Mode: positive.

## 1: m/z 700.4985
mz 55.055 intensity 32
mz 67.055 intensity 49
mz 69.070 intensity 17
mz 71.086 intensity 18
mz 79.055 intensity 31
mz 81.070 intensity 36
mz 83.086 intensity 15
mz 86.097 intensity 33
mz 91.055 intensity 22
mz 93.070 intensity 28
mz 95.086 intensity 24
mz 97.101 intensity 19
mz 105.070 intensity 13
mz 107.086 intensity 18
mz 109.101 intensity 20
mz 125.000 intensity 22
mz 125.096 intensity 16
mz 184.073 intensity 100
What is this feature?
Fragments with one fitting formula: 86.097 C5H12N+, 81.070 C6H9+, 79.055 C6H7+, 67.055 C5H7+, 55.055 C4H7+. Retention 207 s.

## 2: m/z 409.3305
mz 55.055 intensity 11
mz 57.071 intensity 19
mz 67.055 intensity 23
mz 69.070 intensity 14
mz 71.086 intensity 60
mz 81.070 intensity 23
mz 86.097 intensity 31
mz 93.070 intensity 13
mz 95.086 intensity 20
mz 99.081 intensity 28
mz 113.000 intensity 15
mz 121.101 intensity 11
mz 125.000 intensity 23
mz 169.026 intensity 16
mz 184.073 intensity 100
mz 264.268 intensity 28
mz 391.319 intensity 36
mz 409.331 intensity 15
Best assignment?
Fragments with one fitting formula: 99.081 C6H11O+, 86.097 C5H12N+, 81.070 C6H9+, 71.086 C5H11+, 67.055 C5H7+. Retention 207 s.

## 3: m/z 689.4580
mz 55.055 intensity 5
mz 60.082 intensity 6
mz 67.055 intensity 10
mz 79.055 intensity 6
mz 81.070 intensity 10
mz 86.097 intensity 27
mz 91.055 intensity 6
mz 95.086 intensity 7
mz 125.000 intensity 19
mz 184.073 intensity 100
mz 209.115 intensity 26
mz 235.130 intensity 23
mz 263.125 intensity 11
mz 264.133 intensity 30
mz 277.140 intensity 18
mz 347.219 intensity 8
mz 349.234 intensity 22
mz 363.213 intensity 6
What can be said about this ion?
Fragments with one fitting formula: 95.086 C7H11+, 86.097 C5H12N+, 81.070 C6H9+, 67.055 C5H7+, 60.082 C3H10N+. Retention 207 s.

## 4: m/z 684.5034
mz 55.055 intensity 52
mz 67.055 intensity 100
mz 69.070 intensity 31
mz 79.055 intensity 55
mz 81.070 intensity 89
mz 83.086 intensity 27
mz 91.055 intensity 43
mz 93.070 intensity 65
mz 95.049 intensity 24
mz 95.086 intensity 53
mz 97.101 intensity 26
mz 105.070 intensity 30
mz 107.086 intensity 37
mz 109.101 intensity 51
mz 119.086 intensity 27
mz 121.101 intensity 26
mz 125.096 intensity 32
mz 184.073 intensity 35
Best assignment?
Ranked ion formulas (unconfirmed): C38H70NO9+ (score 0.76, explains 100%). Fragments with one fitting formula: 95.086 C7H11+, 93.070 C7H9+, 81.070 C6H9+, 79.055 C6H7+, 67.055 C5H7+. Retention 208 s.

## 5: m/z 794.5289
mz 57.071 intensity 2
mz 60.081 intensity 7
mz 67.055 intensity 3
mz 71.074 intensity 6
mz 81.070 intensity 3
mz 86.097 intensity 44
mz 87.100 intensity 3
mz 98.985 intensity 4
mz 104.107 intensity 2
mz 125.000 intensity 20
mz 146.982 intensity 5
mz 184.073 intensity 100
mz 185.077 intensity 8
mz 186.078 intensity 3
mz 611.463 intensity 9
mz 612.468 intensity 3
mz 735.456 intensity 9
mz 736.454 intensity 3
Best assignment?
Fragments with one fitting formula: 86.097 C5H12N+, 60.081 C3H10N+. Retention 209 s.

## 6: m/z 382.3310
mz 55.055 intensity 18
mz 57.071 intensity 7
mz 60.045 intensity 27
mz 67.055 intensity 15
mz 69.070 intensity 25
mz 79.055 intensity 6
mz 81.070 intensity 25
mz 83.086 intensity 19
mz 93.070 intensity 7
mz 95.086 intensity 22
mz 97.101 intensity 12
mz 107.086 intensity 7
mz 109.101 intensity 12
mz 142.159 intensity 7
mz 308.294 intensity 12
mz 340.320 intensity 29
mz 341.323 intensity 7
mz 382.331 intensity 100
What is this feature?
Best ion formula, uncertain: C23H44NO3+. This ion alone may not settle the call. Retention 210 s.

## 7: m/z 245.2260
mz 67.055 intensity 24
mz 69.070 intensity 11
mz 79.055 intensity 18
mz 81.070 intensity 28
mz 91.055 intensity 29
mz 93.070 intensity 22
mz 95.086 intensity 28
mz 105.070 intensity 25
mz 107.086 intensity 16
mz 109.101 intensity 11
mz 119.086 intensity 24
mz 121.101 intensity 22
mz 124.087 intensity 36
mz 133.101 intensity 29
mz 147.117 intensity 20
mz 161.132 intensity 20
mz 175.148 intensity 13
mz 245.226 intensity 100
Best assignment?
Fragments with one fitting formula: 133.101 C10H13+, 105.070 C8H9+, 95.086 C7H11+, 91.055 C7H7+, 81.070 C6H9+. Commonly read as 91.055 (benzyl or tropylium), though other structures fit. Retention 213 s.

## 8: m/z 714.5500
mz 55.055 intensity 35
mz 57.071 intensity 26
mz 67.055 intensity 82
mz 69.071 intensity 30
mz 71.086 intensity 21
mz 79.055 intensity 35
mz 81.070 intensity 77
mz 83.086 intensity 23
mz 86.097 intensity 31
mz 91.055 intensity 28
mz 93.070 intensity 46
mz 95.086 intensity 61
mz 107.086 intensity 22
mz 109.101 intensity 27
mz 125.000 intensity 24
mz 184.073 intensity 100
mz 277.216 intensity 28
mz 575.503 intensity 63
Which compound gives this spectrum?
Fragments with one fitting formula: 95.086 C7H11+, 93.070 C7H9+, 81.070 C6H9+, 79.055 C6H7+, 67.055 C5H7+. Retention 214 s.

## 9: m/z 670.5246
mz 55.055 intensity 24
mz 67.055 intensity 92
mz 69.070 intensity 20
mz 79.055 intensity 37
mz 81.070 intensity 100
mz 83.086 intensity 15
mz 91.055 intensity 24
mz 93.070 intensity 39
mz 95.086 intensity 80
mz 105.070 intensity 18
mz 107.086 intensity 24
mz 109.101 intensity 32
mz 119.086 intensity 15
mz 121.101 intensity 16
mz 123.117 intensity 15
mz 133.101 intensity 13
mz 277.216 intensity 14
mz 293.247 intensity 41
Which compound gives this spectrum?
Likely formula C38H68O8 ([M+NH4]+, ion C38H72NO8+). Retention 214 s.

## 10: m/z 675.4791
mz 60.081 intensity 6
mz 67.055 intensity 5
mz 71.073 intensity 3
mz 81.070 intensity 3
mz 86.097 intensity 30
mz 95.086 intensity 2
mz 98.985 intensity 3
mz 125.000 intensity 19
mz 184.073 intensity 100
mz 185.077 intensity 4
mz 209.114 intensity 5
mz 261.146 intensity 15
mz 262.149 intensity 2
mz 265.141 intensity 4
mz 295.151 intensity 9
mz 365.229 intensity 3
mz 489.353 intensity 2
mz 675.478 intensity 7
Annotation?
Fragments with one fitting formula: 86.097 C5H12N+, 60.081 C3H10N+. Retention 214 s.

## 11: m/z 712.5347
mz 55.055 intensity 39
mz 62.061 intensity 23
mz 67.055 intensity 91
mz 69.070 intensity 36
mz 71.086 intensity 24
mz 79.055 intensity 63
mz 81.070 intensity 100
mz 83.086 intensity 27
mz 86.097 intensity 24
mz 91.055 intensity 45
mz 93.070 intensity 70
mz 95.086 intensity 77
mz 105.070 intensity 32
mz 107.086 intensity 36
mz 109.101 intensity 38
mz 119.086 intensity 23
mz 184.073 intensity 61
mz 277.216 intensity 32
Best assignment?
Ranked ion formulas (unconfirmed): C40H74NO9+ (score 0.84, explains 100%). If right, neutral C40H73NO9, [M+H]+. Fragments with one fitting formula: 95.086 C7H11+, 93.070 C7H9+, 81.070 C6H9+, 79.055 C6H7+, 67.055 C5H7+. Retention 215 s.

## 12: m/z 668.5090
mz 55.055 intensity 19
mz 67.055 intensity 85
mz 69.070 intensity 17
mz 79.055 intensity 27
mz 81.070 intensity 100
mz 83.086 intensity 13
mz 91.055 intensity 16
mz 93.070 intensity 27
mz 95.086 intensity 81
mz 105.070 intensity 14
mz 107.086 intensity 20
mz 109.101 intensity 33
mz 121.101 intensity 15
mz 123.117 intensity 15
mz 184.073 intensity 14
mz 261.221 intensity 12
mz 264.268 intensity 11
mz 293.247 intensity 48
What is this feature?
Best ion formula, uncertain: C38H70NO8+. Retention 216 s.

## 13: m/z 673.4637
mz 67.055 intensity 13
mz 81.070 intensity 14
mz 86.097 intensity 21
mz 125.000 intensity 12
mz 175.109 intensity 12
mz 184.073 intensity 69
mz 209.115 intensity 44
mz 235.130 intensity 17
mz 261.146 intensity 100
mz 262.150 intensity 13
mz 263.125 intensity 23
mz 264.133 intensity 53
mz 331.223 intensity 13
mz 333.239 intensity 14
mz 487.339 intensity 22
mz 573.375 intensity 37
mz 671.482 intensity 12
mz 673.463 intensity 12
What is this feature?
Fragments with one fitting formula: 86.097 C5H12N+, 81.070 C6H9+, 67.055 C5H7+. Retention 216 s.

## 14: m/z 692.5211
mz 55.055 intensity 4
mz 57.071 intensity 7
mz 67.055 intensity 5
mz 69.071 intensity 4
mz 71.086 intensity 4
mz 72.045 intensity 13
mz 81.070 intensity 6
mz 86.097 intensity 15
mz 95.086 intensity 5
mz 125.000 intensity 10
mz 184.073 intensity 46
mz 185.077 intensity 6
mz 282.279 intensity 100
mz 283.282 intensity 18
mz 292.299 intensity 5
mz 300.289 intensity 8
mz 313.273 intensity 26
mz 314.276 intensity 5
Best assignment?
Best ion formula, uncertain: C37H75NO8P+. Likely class: Glycerophospholipids. Retention 218 s.

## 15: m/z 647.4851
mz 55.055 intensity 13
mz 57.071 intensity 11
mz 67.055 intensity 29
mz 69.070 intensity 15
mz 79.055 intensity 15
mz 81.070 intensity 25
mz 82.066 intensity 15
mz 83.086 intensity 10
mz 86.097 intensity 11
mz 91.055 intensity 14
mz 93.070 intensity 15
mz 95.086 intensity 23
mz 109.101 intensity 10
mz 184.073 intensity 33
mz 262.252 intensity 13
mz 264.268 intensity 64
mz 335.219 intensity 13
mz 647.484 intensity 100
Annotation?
Fragments with one fitting formula: 95.086 C7H11+, 93.070 C7H9+, 82.066 C5H8N+, 81.070 C6H9+, 67.055 C5H7+. Retention 224 s.

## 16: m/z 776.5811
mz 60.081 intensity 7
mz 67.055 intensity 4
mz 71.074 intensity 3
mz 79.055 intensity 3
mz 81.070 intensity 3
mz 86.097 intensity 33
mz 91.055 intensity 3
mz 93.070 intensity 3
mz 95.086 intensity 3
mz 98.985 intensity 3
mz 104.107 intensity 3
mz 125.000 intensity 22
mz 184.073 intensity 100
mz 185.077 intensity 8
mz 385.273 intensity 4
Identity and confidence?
Likely formula C42H82NO9P ([M+H]+, ion C42H83NO9P+). Likely class: Glycerophospholipids. Retention 225 s.

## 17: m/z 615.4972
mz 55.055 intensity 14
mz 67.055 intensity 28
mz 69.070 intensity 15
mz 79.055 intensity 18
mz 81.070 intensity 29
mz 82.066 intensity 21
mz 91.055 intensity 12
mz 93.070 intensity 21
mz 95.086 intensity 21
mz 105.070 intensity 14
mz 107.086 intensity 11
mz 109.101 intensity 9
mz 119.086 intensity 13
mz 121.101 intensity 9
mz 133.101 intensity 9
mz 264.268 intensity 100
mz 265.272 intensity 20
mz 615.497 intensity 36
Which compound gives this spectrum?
Composition C39H67O5+; not identified further. A better scan would help confirm this. Retention 225 s.

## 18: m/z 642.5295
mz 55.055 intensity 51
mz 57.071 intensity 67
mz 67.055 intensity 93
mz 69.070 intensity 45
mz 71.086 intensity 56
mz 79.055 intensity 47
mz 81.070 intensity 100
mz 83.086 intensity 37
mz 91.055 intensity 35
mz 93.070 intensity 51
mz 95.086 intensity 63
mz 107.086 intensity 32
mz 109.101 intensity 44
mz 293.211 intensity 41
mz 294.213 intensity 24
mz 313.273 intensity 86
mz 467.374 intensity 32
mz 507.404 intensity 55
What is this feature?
Fragments with one fitting formula: 95.086 C7H11+, 81.070 C6H9+, 71.086 C5H11+, 67.055 C5H7+, 57.071 C4H9+. Retention 226 s.

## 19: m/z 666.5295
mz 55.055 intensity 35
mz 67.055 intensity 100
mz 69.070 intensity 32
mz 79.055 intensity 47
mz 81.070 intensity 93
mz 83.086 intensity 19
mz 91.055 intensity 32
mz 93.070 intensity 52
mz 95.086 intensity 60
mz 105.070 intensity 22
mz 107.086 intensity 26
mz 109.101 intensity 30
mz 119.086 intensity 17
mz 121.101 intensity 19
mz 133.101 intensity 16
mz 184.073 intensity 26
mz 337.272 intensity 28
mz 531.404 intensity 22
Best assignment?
Ranked ion formulas (unconfirmed): C39H72NO7+ (score 0.88, explains 91%). If right, neutral C39H71NO7, [M+H]+. Fragments with one fitting formula: 95.086 C7H11+, 93.070 C7H9+, 81.070 C6H9+, 79.055 C6H7+, 67.055 C5H7+. Retention 226 s.

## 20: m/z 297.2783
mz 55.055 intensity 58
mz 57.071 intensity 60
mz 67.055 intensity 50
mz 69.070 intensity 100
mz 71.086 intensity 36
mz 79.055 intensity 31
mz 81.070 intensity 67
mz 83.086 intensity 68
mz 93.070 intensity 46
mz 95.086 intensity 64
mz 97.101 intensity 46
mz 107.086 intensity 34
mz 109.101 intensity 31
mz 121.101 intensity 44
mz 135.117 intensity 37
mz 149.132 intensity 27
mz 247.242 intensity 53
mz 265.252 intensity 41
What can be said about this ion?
A weak lead: FA 18:1 methyl ester, C19H36O2, [M+H]+. Retention 231 s.

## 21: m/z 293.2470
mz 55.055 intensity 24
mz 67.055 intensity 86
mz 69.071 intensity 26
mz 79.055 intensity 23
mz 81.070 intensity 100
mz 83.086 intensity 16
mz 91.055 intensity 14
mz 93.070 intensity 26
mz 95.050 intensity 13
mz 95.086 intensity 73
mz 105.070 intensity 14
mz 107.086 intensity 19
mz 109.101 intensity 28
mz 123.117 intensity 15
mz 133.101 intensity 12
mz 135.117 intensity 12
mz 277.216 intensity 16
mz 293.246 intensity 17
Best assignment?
A weak lead: FA 18:3 methyl ester, C19H32O2, [M+H]+. Retention 231 s.

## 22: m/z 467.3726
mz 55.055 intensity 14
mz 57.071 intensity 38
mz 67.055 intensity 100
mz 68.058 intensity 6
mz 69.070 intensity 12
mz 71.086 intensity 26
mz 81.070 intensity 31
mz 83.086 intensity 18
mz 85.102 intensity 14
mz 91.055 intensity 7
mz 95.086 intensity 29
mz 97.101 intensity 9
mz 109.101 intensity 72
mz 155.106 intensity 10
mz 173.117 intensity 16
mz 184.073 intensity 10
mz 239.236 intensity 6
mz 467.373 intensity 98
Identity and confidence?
Best ion formula, uncertain: C28H51O5+. Retention 233 s.

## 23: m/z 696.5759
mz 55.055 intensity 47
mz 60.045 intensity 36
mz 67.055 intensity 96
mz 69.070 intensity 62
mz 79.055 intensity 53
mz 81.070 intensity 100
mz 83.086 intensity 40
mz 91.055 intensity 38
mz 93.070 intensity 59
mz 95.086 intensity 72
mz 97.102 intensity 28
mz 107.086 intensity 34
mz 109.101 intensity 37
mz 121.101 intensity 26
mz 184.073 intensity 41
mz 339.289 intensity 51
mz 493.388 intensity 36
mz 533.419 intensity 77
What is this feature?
Ranked ion formulas (unconfirmed): C41H78NO7+ (score 0.90, explains 94%). If right, neutral C41H77NO7, [M+H]+. Fragments with one fitting formula: 95.086 C7H11+, 93.070 C7H9+, 81.070 C6H9+, 69.070 C5H9+, 67.055 C5H7+. Retention 234 s.

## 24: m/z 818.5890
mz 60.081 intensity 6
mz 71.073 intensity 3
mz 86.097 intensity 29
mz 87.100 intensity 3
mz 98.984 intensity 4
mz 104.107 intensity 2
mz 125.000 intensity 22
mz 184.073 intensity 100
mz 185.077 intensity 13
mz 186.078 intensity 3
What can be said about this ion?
A weak lead: PC 36:2;O2, C44H84NO10P, [M+H]+. Retention 235 s.

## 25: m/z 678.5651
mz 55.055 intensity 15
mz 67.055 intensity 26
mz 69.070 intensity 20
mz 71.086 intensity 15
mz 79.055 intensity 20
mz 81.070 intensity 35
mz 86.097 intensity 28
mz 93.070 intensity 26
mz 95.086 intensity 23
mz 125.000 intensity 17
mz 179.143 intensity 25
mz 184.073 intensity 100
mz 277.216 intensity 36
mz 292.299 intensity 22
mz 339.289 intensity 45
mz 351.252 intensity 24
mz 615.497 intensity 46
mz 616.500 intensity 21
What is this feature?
Fragments with one fitting formula: 95.086 C7H11+, 93.070 C7H9+, 86.097 C5H12N+, 81.070 C6H9+, 67.055 C5H7+. Retention 239 s.

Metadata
Organism or sample type: Mus musculus
Mass spectrometer: Q Exactive Plus
Method: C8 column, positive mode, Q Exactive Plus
Health: healthy
Time: 17 days after infection
Strain: C3H/HeJ
Treatment: uninfected, no treatment
Material: oesophagus
Dataset: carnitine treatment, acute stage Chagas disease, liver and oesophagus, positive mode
